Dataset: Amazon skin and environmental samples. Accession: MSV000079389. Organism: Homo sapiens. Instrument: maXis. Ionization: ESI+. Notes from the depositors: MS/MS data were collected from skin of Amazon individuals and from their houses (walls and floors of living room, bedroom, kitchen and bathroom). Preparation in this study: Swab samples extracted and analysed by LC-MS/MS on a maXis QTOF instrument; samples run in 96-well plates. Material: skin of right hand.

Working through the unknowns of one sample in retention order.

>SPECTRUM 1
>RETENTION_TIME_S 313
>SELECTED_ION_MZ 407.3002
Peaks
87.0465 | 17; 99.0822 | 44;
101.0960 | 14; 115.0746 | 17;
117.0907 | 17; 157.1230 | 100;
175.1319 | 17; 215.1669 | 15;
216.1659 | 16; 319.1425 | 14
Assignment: Tentative composition C21H43O7+. Class: Organooxygen compounds. Estimated probability 0.79.
Candidates, with the chance of each: PPG (7), CC(O)COC(C)COC(C)COC(C)COC(C)COC(C)COC(C)CO as [M+H-H2O]+ 30% | C=CCOCC(C)OCC(C)OCC(C)OCC(C)OCC(C)OCC(C)O as [M+H]+ 13% | CCC(C)(C)C(=O)OCC(C)OCC(C)OCC(C)OCC(C)OCC(C)O as [M+H]+ 8% | C=C(C)OCC(C)OCC(C)OCC(C)OCC(C)OCC(C)OCC(C)O as [M+H]+ (in silico) 4% | none of these 45%
Peaks: 175.1319 = C9H19O3+ | 157.1230 = C9H17O2+ | 117.0907 = C6H13O2+ | 115.0746 = C6H11O2+ | 101.0960 = C6H13O+

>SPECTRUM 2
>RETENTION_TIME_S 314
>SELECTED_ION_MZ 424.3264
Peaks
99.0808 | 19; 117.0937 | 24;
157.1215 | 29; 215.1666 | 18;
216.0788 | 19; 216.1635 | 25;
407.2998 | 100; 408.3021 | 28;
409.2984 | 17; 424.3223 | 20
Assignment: Tentative composition C21H46NO7+. A better scan would help confirm this.

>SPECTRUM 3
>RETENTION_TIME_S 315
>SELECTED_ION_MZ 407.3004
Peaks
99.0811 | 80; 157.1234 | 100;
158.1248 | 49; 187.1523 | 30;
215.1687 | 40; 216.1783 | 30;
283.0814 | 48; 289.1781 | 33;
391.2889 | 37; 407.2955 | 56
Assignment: Low-mass fragments fit 157.1234 C9H17O2+, 99.0811 C6H11O+.

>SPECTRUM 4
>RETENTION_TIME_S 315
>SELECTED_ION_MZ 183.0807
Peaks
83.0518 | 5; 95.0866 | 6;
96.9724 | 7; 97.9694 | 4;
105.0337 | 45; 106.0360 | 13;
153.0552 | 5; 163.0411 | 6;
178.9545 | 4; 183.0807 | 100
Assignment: Tentatively Benzophenone, O=C(c1ccccc1)c1ccccc1 or a related isomer (C13H10O, [M+H]+). Class: Benzene and substituted derivatives. Estimated probability 0.61.
Candidates for C13H10O [M+H]+, with the chance of each: Benzophenone, O=C(c1ccccc1)c1ccccc1 44% | 1-phenylhepta-3,5-diyn-1-one, CC#CC#CCC(=O)c1ccccc1 3% | none of these 53%
Peaks: 183.0807 = precursor | 105.0337 = C7H5O+ (loss of C6H6)

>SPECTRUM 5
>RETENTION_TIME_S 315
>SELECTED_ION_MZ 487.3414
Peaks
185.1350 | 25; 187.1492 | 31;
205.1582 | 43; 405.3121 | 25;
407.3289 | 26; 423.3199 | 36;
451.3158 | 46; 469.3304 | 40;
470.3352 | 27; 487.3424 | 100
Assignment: Likely formula C30H46O5 ([M+H]+, ion C30H47O5+).

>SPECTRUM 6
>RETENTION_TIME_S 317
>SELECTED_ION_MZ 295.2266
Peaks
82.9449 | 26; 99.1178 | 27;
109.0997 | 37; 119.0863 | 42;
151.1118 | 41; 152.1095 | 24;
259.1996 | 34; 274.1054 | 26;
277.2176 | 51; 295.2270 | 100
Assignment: The ion is C18H31O3+. Much of the strong signal is not assigned to this ion.

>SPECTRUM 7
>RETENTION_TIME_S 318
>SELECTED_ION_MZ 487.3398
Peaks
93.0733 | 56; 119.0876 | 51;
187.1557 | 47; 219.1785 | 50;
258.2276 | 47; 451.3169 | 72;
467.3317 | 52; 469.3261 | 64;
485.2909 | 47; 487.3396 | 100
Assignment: The ion is C30H47O5+. A better scan would help confirm this. Much of the strong signal is not assigned to this ion.

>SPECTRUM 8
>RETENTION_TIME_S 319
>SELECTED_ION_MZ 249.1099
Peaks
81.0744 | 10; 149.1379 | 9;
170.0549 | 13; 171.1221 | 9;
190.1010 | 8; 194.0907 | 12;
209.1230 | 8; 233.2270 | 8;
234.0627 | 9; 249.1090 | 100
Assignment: Tentative composition C12H18NaO4+.

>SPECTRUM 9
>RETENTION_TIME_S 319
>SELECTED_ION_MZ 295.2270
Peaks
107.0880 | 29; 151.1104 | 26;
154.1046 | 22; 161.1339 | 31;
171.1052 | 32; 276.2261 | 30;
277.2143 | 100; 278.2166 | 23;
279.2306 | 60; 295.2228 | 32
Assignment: The ion is C18H31O3+. Much of the strong signal is not assigned to this ion.

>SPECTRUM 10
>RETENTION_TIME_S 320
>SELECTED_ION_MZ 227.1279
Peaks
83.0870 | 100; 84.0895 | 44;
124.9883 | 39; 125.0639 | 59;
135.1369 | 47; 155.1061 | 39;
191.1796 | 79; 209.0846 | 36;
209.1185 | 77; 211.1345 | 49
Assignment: Tentative composition C12H19O4+.

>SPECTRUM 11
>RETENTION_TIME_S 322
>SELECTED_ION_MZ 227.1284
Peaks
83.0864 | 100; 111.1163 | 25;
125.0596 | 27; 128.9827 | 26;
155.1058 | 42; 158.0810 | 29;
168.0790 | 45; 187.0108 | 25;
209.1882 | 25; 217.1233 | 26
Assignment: Likely formula C12H18O4 ([M+H]+, ion C12H19O4+).

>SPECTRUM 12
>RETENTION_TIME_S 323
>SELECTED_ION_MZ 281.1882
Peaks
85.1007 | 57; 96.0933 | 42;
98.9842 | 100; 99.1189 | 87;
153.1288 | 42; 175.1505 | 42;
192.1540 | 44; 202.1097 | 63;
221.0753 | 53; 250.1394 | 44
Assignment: Tentative composition C13H30O4P+. Much of the strong signal is not assigned to this ion.

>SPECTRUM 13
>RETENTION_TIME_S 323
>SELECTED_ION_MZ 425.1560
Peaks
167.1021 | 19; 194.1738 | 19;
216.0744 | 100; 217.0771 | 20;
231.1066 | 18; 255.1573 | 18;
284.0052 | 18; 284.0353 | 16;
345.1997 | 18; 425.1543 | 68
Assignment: Tentative composition C22H26NaO7+. A better scan would help confirm this.

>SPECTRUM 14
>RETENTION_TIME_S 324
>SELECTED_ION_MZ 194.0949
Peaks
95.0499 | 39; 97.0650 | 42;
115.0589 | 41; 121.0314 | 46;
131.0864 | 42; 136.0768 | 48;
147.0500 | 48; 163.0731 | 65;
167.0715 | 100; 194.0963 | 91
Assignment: Low-mass fragments fit 131.0864 C10H11+, 95.0499 C6H7O+.

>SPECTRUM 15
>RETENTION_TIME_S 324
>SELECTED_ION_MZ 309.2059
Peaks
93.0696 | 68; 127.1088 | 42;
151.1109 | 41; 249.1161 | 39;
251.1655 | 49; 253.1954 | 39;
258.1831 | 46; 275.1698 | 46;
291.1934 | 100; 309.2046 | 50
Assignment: Tentative composition C18H29O4+. Much of the strong signal is not assigned to this ion.

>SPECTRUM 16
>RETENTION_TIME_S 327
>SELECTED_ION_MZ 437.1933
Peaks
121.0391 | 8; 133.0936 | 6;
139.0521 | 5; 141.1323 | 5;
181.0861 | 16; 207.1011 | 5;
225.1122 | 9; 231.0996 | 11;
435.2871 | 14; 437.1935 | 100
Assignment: Tentative composition C24H30NaO6+.

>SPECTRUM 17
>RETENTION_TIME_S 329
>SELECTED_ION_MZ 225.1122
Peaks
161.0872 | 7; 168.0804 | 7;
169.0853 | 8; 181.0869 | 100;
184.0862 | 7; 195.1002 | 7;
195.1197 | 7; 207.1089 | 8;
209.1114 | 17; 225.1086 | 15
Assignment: Likely formula C12H16O4 ([M+H]+, ion C12H17O4+). Estimated probability 0.71.
Candidates for C12H16O4 [M+H]+, with the chance of each: 3-(2,3,6-trimethoxyphenyl)propanal, COc1ccc(OC)c(OC)c1CCC=O 9% | 3,4,5-Trimethoxyphenyl-2-propanone, COc1cc(CC(C)=O)cc(OC)c1OC 4% | 3-(5-hydroxy-2,3-dimethoxyphenyl)butanal, COc1cc(O)cc(C(C)CC=O)c1OC 3% | none of these 84%
Peaks: 181.0869 = C10H13O3+ (loss of C2H4O) | 169.0853 = C9H13O3+ (loss of C3H4O)

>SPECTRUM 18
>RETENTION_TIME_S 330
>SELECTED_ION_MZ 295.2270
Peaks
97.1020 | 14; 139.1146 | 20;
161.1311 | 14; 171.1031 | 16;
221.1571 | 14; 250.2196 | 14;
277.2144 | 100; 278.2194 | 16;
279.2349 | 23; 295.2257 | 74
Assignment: The ion is C18H31O3+. A better scan would help confirm this.

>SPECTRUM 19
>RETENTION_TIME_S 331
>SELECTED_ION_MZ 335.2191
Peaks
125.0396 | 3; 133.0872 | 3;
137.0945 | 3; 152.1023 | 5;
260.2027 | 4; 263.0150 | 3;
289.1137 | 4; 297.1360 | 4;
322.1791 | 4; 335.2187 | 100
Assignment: Tentative composition C18H32NaO4+. A better scan would help confirm this.

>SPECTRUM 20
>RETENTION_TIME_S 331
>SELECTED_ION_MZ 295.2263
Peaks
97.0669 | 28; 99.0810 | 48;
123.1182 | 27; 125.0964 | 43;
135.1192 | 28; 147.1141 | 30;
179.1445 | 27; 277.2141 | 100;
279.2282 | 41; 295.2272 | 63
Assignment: The ion is C18H31O3+.

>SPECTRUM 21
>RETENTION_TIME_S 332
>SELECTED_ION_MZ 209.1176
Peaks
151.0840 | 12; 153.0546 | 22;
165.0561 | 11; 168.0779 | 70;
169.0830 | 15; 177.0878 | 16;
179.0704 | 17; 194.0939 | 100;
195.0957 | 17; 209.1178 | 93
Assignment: Likely formula C12H16O3 ([M+H]+, ion C12H17O3+). A better scan would help confirm this. Estimated probability 0.74.
Candidates for C12H16O3 [M+H]+, with the chance of each: Elemicin, C=CCc1cc(OC)c(OC)c(OC)c1 21% | alpha-Asarone, CC=Cc1cc(OC)c(OC)cc1OC 11% | Isoelemicin, CC=Cc1cc(OC)c(OC)c(OC)c1 11% | 1,3,5-trimethoxy-2-prop-2-enylbenzene, C=CCc1c(OC)cc(OC)cc1OC 5% | none of these 52%
Peaks: 209.1178 = precursor | 194.0939 = C11H14O3+• | 179.0704 = C10H11O3+ (loss of C2H6) | 168.0779 = C9H12O3+• | 153.0546 = C8H9O3+ (loss of C4H8)

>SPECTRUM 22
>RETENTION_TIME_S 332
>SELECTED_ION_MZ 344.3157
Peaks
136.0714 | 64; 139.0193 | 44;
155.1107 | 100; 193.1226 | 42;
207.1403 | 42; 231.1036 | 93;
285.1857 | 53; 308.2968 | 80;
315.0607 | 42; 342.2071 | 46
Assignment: Tentative composition C20H42NO3+. Much of the strong signal is not assigned to this ion.

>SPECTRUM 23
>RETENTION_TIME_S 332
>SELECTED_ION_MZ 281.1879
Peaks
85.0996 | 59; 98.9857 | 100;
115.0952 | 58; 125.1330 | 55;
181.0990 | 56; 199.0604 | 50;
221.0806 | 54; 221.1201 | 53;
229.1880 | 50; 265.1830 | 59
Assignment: Low-mass fragments fit 125.1330 C9H17+.

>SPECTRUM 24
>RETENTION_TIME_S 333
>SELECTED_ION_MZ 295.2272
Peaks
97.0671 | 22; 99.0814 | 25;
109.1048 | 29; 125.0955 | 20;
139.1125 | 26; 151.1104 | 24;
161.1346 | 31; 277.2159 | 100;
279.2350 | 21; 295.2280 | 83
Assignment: The ion is C18H31O3+.

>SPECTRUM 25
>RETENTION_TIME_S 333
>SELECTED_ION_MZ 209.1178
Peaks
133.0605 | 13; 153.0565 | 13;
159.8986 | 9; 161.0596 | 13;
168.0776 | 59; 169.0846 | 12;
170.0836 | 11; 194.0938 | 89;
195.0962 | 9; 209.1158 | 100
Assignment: The ion is C12H17O3+. A better scan would help confirm this. Estimated probability 0.98.
Candidates for C12H16O3 [M+H]+, with the chance of each: Elemicin, C=CCc1cc(OC)c(OC)c(OC)c1 21% | Isoelemicin, CC=Cc1cc(OC)c(OC)c(OC)c1 9% | gamma-Asarone, C=CCc1cc(OC)c(OC)cc1OC 7% | alpha-Asarone, CC=Cc1cc(OC)c(OC)cc1OC 7% | 1,3,5-trimethoxy-2-prop-2-enylbenzene, C=CCc1c(OC)cc(OC)cc1OC 5% | none of these 51%
Peaks: 209.1158 = precursor | 194.0938 = C11H14O3+• | 168.0776 = C9H12O3+• | 161.0596 = C10H9O2+ (loss of C2H8O)

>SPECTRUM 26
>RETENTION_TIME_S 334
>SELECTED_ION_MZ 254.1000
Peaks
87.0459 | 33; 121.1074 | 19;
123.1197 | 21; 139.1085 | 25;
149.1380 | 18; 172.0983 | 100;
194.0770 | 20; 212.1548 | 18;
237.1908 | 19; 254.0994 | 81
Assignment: Tentative composition C10H17NNaO5+. Much of the strong signal is not assigned to this ion.

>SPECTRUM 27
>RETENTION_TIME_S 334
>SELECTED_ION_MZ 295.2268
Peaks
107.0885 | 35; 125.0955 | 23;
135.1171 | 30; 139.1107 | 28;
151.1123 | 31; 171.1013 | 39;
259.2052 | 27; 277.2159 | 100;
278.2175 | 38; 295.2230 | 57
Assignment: Losses from the precursor: H2O to 277.2159, 2 H2O to 259.2052. Low-mass fragments fit 151.1123 C10H15O+, 135.1171 C10H15+.

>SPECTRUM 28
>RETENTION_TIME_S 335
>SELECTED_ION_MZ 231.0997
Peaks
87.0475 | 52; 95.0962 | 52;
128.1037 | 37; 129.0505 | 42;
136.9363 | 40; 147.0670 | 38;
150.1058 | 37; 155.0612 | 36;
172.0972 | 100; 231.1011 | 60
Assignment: Unassigned.

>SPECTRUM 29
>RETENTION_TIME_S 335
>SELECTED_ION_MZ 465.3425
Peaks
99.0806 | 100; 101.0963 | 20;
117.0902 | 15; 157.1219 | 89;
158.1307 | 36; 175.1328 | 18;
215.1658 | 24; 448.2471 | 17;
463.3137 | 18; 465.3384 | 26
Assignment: Tentative composition C24H49O8+.

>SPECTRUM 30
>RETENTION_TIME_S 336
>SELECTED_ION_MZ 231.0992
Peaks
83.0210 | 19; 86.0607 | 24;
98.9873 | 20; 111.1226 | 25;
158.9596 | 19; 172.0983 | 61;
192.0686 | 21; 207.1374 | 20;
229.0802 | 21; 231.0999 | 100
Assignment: Low-mass fragments fit 86.0607 C4H8NO+.

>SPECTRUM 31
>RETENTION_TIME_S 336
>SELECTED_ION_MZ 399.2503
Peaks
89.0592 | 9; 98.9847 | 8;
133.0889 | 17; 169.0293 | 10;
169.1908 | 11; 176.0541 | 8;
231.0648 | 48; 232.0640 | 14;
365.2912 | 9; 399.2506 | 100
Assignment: Low-mass fragments fit 89.0592 C4H9O2+.

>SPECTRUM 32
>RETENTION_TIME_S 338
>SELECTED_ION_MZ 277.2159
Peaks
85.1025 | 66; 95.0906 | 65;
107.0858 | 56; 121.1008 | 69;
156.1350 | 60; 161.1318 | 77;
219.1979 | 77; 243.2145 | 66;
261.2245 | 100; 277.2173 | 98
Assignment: Tentative composition C18H29O2+. Much of the strong signal is not assigned to this ion.

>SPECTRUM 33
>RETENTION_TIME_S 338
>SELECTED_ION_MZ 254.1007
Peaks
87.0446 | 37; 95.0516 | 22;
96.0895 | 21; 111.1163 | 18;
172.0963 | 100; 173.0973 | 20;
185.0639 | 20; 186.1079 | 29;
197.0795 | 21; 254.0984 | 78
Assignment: Tentative composition C10H17NNaO5+. This ion alone may not settle the call.

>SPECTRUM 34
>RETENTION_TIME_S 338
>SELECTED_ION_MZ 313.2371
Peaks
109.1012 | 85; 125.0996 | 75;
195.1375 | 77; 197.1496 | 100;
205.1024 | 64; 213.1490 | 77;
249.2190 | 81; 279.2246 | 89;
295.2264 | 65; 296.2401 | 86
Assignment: Tentative composition C18H33O4+. Much of the strong signal is not assigned to this ion.
